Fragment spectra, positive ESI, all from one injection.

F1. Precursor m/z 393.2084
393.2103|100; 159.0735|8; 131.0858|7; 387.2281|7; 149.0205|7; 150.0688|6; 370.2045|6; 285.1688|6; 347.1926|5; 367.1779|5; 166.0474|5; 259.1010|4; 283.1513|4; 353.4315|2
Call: Tentative composition C16H34NaO9+. This ion alone may not settle the call. Eluted at 1.9 min.

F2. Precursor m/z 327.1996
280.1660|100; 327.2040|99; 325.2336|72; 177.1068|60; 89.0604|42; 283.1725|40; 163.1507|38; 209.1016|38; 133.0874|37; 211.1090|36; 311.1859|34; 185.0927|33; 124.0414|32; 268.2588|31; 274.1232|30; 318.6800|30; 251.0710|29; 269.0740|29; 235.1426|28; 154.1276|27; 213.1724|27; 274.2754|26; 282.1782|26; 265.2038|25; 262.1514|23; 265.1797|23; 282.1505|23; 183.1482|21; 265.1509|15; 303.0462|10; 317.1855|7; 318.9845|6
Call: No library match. No formula scored well. Precursor loses CH3NO to 282.1782. By mass alone: 89.0604 C4H9O2+. Eluted at 2.0 min.

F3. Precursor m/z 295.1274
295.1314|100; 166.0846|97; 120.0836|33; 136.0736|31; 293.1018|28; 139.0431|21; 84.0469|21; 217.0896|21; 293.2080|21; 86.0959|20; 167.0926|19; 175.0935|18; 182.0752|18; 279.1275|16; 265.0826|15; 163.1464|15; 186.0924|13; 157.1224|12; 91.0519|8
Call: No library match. No formula scored well. Precursor loses C5H7NO3 to 166.0846. By mass alone: 86.0959 C5H12N+. Eluted at 1.8 min.

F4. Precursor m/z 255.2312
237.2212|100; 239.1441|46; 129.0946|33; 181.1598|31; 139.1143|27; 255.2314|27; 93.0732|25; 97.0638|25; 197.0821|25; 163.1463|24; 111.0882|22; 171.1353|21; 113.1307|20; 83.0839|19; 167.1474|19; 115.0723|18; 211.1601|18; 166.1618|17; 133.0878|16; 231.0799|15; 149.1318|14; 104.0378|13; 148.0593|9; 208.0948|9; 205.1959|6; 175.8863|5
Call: A weak lead: FA 16:1, C16H30O2, [M+H]+. Much of the strong signal is not assigned to this ion. Eluted at 1.9 min.

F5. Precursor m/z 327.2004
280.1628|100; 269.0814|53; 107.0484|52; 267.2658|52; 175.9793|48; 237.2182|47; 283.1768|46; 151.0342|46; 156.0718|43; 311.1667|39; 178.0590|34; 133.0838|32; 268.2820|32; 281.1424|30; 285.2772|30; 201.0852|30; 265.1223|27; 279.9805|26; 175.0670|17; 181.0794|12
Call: Tentative composition C14H31O8+. This scan alone may not settle the call. Much of the strong signal is not assigned to this ion. Eluted at 1.9 min.

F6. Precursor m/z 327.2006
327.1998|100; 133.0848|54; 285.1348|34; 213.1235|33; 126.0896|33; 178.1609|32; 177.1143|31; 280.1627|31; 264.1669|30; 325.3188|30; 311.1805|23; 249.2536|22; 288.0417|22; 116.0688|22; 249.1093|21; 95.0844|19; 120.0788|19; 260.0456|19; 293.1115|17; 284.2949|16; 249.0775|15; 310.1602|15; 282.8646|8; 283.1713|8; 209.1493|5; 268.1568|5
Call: Tentatively heptaethylene glycol, OCCOCCOCCOCCOCCOCCOCCO (C14H30O8, [M+H]+). Much of the strong signal is not assigned to this ion. Eluted at 1.9 min.

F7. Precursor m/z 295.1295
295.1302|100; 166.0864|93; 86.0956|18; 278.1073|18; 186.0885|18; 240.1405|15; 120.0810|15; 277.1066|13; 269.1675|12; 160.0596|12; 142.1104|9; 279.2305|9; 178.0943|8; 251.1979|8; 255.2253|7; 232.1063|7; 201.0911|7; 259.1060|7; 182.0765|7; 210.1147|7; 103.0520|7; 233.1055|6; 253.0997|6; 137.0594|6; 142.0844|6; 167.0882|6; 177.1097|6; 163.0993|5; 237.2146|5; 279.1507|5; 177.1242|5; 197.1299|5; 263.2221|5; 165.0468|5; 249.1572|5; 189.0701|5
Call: Tentatively Glutamylphenylalanine, NC(CCC(=O)NC(Cc1ccccc1)C(=O)O)C(=O)O (C14H18N2O5, [M+H]+). Class: Carboxylic acids and derivatives. Eluted at 1.9 min.
Structure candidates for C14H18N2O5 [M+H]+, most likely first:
0.61 Glutamylphenylalanine, NC(CCC(=O)NC(Cc1ccccc1)C(=O)O)C(=O)O
0.04 CC(=O)NC(CO)C(=O)NC(Cc1ccccc1)C(=O)O
0.35 other
Peak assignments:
86.0956 C5H12N+
120.0810 C8H10N+
137.0594 C8H9O2+
142.0844 C7H12NO2+
160.0596 C6H10NO4+
166.0864 C9H12NO2+
201.0911 C13H13O2+ loss of CH6N2O3
259.1060 C14H15N2O3+ loss of 2 H2O
295.1302 C14H19N2O5+ precursor

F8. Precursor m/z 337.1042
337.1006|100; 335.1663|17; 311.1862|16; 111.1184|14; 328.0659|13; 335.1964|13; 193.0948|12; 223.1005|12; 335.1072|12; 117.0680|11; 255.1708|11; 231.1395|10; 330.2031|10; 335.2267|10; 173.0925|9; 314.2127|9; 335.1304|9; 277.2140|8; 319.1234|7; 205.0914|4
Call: Ion formula C18H18NaO5+; adduct and structure open. This ion alone may not settle the call. Eluted at 1.9 min.

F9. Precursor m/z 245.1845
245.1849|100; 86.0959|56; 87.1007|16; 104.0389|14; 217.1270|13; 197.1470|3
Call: Tentatively Leucylleucine, CC(C)CC(N)C(=O)NC(CC(C)C)C(=O)O or a related isomer (C12H24N2O3, [M+H]+). Class: Carboxylic acids and derivatives. Eluted at 2.0 min.
Structure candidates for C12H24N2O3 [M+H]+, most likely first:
0.37 Leucylleucine, CC(C)CC(N)C(=O)NC(CC(C)C)C(=O)O
0.63 other
Peak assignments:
86.0959 C5H12N+
245.1849 C12H25N2O3+ precursor

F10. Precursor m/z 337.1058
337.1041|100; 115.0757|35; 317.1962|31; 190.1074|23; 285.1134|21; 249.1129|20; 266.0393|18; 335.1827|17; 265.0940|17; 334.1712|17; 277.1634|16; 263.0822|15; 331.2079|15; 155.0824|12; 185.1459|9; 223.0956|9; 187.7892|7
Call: Tentative composition C18H18NaO5+. This ion alone may not settle the call. Eluted at 1.9 min.

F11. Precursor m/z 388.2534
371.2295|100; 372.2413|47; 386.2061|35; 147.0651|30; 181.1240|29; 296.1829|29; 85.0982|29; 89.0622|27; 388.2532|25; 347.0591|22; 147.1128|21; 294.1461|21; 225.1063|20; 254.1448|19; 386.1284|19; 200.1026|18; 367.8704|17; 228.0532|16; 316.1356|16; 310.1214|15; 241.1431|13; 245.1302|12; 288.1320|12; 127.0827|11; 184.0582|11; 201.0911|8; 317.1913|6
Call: Ion formula C16H38NO9+; adduct and structure open. This scan alone may not settle the call. Eluted at 1.9 min.

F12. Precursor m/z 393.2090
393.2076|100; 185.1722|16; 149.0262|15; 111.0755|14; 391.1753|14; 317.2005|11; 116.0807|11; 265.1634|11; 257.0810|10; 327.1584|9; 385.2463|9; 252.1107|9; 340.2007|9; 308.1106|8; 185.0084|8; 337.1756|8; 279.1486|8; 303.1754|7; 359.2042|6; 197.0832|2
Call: Tentative composition C16H34NaO9+. This ion alone may not settle the call. Eluted at 1.9 min.

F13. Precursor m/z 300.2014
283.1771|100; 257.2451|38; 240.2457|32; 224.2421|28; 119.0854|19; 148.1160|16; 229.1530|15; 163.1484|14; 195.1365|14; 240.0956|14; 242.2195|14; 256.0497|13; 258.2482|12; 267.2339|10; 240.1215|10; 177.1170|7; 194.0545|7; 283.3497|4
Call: Ion formula C12H30NO7+; adduct and structure open. This scan alone may not settle the call. Much of the strong signal is not assigned to this ion. Eluted at 1.9 min.

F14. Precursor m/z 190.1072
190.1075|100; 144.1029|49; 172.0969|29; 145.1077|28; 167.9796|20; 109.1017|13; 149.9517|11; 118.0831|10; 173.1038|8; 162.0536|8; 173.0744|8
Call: Ion formula C8H16NO4+; adduct and structure open. This scan alone may not settle the call. Eluted at 1.8 min.

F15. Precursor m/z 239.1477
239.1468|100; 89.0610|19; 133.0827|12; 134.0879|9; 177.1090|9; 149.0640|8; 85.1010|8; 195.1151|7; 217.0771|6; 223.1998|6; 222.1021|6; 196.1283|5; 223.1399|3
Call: Tentative composition C10H23O6+. Eluted at 1.8 min.

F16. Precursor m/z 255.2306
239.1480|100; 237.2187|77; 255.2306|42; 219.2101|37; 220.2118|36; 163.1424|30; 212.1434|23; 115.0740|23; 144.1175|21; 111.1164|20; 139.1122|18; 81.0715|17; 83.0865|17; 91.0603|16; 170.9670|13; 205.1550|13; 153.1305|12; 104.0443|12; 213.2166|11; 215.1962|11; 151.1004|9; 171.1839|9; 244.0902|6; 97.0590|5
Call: C16H31O2+; most likely C16H30O2 as [M+H]+. No structure assigned. Much of the strong signal is not assigned to this ion. Eluted at 1.8 min.

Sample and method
Organism: Homo sapiens
MS platform: maXis
Preparation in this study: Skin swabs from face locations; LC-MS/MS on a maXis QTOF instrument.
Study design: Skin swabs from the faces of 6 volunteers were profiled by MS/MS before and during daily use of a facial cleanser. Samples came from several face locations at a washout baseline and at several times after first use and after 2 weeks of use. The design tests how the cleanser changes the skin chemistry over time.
Time: day 14, 4 hours after use
Treatment: Colgate facial cleanser
Material: facial skin swab
Dataset: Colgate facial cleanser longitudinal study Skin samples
Keywords: Facial cleanser, skin, temporal
